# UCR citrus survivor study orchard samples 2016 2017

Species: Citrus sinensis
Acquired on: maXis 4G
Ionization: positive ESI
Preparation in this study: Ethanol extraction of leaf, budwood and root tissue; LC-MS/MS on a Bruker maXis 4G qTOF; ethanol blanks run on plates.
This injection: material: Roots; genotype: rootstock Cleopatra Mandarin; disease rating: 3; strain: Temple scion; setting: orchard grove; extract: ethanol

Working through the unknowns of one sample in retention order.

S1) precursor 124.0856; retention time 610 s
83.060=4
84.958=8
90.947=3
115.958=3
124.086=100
Best ion formula, uncertain: C6H10N3+. This scan alone may not settle the call.

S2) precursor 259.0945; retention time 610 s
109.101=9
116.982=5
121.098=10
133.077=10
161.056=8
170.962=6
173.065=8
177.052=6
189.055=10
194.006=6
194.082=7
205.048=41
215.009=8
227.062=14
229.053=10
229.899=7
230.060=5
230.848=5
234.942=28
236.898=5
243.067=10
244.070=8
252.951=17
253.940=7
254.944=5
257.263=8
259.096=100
The ion is C15H15O4+. This scan alone may not settle the call.

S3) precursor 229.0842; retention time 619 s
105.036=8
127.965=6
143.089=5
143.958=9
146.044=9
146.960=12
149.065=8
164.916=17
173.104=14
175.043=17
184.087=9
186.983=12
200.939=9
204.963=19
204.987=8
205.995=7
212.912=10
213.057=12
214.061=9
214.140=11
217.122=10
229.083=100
The ion is C14H13O3+. This scan alone may not settle the call. Much of the strong signal is not assigned to this ion.

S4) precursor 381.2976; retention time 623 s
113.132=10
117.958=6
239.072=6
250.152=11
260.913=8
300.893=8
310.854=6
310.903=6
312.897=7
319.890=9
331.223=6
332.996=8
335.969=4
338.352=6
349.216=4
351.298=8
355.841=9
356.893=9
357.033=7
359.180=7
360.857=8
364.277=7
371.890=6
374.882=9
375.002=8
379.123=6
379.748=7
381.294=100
The ion is C21H42NaO4+. Another ion of the same compound would help confirm this.

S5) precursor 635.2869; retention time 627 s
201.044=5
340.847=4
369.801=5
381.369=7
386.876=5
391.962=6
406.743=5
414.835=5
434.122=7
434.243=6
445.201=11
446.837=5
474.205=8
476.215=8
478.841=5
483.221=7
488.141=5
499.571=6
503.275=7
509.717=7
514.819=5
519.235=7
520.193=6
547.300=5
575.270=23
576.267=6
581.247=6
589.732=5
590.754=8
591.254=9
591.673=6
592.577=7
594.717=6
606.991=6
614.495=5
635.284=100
The ion is C37H39N4O6+. This scan alone may not settle the call.

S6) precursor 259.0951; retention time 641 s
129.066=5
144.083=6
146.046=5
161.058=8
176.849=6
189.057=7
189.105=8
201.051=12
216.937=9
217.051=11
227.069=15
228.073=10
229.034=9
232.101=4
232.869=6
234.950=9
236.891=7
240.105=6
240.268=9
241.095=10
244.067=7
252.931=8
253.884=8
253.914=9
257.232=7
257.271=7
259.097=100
The ion is C15H15O4+. This scan alone may not settle the call.

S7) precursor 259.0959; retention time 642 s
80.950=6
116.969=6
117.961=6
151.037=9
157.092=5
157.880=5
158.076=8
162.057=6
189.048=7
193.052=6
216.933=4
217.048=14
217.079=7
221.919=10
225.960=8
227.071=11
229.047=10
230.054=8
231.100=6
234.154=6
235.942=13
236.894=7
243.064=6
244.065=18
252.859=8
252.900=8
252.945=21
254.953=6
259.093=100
Precursor loses CO to 231.100, C3H6 to 217.048. Formula: undetermined. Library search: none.

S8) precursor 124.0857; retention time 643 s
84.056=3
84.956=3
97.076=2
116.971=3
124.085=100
Best ion formula, uncertain: C6H10N3+. This scan alone may not settle the call.

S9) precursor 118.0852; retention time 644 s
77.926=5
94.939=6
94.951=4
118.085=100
The ion is C5H12NO2+. This scan alone may not settle the call.

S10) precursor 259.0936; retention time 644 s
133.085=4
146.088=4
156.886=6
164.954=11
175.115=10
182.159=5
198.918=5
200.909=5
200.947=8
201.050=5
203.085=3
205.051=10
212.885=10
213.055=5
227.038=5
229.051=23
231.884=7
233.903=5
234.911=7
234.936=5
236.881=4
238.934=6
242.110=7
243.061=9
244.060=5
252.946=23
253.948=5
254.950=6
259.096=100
Best ion formula, uncertain: C13H16NaO4+. This scan alone may not settle the call.

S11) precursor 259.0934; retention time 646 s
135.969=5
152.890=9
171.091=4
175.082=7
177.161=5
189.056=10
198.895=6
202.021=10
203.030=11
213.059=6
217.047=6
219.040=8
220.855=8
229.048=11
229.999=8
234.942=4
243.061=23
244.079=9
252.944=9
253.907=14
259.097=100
Precursor loses C3H6 to 217.047, C4H8 to 203.030. Formula: undetermined. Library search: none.

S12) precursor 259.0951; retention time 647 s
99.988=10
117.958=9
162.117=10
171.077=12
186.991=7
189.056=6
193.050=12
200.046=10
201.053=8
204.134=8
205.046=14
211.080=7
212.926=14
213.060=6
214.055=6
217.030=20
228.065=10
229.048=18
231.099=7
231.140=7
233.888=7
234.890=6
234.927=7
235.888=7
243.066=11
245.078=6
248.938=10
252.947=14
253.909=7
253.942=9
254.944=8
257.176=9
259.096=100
The ion is C15H15O4+. This scan alone may not settle the call.

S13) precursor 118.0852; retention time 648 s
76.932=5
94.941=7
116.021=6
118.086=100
The ion is C5H12NO2+. This scan alone may not settle the call.

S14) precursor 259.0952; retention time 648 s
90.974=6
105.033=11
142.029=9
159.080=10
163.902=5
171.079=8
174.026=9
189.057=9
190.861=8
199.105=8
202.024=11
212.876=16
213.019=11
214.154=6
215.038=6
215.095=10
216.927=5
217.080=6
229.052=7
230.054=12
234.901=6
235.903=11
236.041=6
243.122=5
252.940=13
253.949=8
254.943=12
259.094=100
The ion is C15H15O4+. This scan alone may not settle the call.

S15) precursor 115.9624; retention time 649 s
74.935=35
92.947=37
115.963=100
Likely inorganic or metal-containing ion. This scan alone may not settle the call.

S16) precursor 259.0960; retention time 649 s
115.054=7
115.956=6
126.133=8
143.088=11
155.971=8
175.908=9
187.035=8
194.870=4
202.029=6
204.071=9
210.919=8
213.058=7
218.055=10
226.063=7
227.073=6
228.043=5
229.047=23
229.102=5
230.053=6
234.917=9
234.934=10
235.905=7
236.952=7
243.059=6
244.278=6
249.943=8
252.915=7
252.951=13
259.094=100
Best ion formula, uncertain: C15H15O4+.
